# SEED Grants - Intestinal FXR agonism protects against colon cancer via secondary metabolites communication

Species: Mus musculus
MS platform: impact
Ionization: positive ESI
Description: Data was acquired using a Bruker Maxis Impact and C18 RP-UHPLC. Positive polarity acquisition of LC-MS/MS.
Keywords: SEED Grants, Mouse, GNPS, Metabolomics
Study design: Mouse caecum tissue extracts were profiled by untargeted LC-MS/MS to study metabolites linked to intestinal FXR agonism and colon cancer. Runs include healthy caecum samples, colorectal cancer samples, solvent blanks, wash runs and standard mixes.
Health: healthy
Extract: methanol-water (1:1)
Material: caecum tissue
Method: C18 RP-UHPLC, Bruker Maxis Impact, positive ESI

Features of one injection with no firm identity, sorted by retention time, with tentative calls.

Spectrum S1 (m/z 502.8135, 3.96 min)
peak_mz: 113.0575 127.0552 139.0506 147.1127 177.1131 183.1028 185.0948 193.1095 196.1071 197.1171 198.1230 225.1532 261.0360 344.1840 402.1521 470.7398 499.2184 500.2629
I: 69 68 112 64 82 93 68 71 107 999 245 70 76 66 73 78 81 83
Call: Fragments with one fitting formula: 147.1127 C6H15N2O2+, 139.0506 C6H7N2O2+.

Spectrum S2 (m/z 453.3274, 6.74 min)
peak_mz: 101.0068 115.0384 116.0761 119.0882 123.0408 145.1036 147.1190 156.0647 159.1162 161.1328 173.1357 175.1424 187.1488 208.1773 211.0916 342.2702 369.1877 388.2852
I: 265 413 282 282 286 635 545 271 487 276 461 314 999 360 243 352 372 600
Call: Fragments with one fitting formula: 161.1328 C12H17+.

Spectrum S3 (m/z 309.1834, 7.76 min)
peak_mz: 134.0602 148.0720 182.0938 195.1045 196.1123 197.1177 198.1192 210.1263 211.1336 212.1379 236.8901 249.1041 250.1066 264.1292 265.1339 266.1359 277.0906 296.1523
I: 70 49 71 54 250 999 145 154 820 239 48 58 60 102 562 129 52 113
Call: Tentative formulas, best first: C13H29N2O4S+ 0.21.

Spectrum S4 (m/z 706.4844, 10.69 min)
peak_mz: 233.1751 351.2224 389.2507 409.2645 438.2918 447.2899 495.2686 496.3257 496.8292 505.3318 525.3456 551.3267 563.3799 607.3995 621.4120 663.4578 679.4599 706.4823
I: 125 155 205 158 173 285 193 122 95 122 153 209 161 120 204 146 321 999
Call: Unknown.
